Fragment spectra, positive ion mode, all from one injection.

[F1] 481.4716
**top** 226.216 [C14H28NO+] / 282.278
**high** 225.232 [C14H29N2+] / 299.305 [C18H39N2O+]
**mid** 54.926 / 71.011 / 148.061 / 243.242 / 281.293
Annotation?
Ion C30H61N2O2+, likely [M+H]+ of C30H60N2O2; structure open. Confidence 0.95. Retention 582 s.
Chance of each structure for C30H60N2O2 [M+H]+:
- CCCCCCCCCCCCCCCC(=O)NCCNC(=O)CCCCCCCCCCC (in silico) 0.18
- something else 0.82

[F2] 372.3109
**top** 71.086 [C5H11+] / 99.081 [C6H11O+] / 135.117 [C10H15+]
**high** 153.127 [C10H17O+] / 231.159 [C12H23O4+] / 305.247 [C20H33O2+ (loss of CH9NO2)]
**mid** 69.070 [C5H9+] / 79.054 [C6H7+] / 81.070 [C6H9+] / 85.065 [C5H9O+] / 93.070 [C7H9+] / 95.086 [C7H11+] / 107.085 [C8H11+] / 109.101 [C8H13+] / 121.101 [C9H13+] / 145.101 [C11H13+] / 163.112 [C11H15O+] / 207.174
What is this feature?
Ion formula probably C21H42NO4+. Another ion of the same compound would help confirm this. Confidence 0.56. Retention 431 s.

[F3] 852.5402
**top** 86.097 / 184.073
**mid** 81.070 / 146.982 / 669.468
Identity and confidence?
Low-mass fragments fit 86.097 C5H12N+, 81.070 C6H9+. Retention 408 s.

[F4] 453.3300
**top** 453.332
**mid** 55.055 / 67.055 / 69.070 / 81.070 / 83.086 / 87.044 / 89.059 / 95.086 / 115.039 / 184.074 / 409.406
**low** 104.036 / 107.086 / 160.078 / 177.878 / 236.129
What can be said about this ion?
Formula candidates: C25H45N2O5+, score 0.12. Low-mass fragments fit 115.039 C5H7O3+, 95.086 C7H11+, 89.059 C4H9O2+, 87.044 C4H7O2+, 83.086 C6H11+, 81.070 C6H9+, 69.070 C5H9+, 67.055 C5H7+, 55.055 C4H7+. Commonly read as 89.059 (polyethylene glycol unit), though other structures fit. Retention 478 s.

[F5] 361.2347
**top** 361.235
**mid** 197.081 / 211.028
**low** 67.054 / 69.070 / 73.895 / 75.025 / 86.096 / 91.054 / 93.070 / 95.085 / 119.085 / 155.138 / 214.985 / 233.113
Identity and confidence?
Low-mass fragments fit 95.085 C7H11+, 93.070 C7H9+, 91.054 C7H7+, 86.096 C5H12N+, 69.070 C5H9+, 67.054 C5H7+. Commonly read as 91.054 (benzyl or tropylium), 86.096 (leucine or isoleucine immonium), though other structures fit. Retention 390 s.

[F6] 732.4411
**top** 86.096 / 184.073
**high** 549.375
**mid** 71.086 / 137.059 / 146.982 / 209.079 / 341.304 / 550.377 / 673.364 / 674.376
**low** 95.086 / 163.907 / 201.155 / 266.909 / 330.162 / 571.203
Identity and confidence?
Low-mass fragments fit 86.096 C5H12N+, 71.086 C5H11+. Retention 428 s.

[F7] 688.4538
**top** 184.073 [C5H15NO4P+]
**mid** 81.034 [C5H5O+] / 86.097 [C5H12N+] / 125.000 [C2H6O4P+] / 503.371 [C31H51O5+]
Which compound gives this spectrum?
Ion formula probably C36H67NO9P+. Likely class: Glycerophospholipids. Confidence 0.88. Retention 442 s.

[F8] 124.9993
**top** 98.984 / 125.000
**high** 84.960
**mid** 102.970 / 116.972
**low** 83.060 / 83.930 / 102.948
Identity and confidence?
Likely inorganic or metal-containing ion. Confidence 0.80. Retention 373 s.

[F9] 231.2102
**top** 231.211 [C17H27+ (precursor)]
**high** 84.960 / 133.101 [C10H13+ (loss of C7H14)] / 147.116 [C11H15+ (loss of C6H12)] / 161.132 [C12H17+ (loss of C5H10)] / 192.911
**mid** 67.055 [C5H7+] / 81.070 [C6H9+] / 91.054 [C7H7+] / 93.070 [C7H9+] / 95.086 [C7H11+] / 105.070 [C8H9+] / 119.085 [C9H11+] / 135.116 [C10H15+ (loss of C7H12)] / 149.132 [C11H17+ (loss of C6H10)] / 174.900 / 175.148 [C13H19+ (loss of C4H8)] / 210.921
Which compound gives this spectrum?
Composition C17H27+; not identified further. Confidence 0.97. Retention 395 s.

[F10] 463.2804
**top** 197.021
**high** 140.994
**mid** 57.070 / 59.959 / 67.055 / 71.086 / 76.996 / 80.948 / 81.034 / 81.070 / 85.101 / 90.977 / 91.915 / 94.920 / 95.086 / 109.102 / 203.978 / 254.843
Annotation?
Formula candidates: C23H44O7P+, score 0.38. Low-mass fragments fit 95.086 C7H11+, 85.101 C6H13+, 81.070 C6H9+, 81.034 C5H5O+, 71.086 C5H11+, 67.055 C5H7+, 57.070 C4H9+. Retention 473 s.

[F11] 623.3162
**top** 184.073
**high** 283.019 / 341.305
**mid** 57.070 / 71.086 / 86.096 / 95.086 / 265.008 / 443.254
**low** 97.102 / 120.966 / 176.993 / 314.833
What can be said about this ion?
Formula candidates: C31H47N2O11+, score 0.28. Neutral losses: C6H12O6 to 443.254. Low-mass fragments fit 95.086 C7H11+, 86.096 C5H12N+, 71.086 C5H11+, 57.070 C4H9+. Retention 424 s.

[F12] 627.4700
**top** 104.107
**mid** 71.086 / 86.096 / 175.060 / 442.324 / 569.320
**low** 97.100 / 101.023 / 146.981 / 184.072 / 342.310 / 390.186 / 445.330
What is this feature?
Low-mass fragments fit 104.107 C5H14NO+, 86.096 C5H12N+, 71.086 C5H11+. Commonly read as 104.107 (choline), though other structures fit. Retention 413 s.

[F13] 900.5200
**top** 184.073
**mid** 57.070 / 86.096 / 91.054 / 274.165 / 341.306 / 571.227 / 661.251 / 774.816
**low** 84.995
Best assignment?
Low-mass fragments fit 91.054 C7H7+, 86.096 C5H12N+, 57.070 C4H9+. Retention 482 s.

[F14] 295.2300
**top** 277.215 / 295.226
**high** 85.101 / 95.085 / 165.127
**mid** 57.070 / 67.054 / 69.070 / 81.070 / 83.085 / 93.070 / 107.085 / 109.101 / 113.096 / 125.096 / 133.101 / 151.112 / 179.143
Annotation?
Low-mass fragments fit 95.085 C7H11+, 93.070 C7H9+, 85.101 C6H13+, 83.085 C6H11+, 81.070 C6H9+, 69.070 C5H9+, 67.054 C5H7+, 57.070 C4H9+. Retention 387 s.

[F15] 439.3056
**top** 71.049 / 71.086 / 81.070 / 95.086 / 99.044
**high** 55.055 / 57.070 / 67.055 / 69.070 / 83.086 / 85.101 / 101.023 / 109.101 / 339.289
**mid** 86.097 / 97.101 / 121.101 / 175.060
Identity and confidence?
Low-mass fragments fit 121.101 C9H13+, 109.101 C8H13+, 101.023 C4H5O3+, 99.044 C5H7O2+, 97.101 C7H13+, 95.086 C7H11+, 86.097 C5H12N+, 85.101 C6H13+, 83.086 C6H11+, 81.070 C6H9+, 71.086 C5H11+, 71.049 C4H7O+, 69.070 C5H9+, 67.055 C5H7+, 57.070 C4H9+, 55.055 C4H7+. Retention 476 s.

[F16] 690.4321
**top** 184.073
**high** 86.097 [C5H12N+]
**mid** 81.070 [C6H9+] / 137.060 [C8H9O2+] / 507.364 [C28H52NaO6+] / 631.360 [C30H57NaO10P+ (loss of C3H9N)]
**low** 349.011 / 498.493 / 544.459 [C31H62NO6+]
Annotation?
Ion formula probably C33H66NNaO10P+. Confidence 0.54. Retention 403 s.

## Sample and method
Species: Mus musculus
Acquired on: Q Exactive
Preparation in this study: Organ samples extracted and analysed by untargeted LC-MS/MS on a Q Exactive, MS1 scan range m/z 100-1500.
Sex: female
Material: thymus
Study: ABX 3D Mouse Plates 22-28
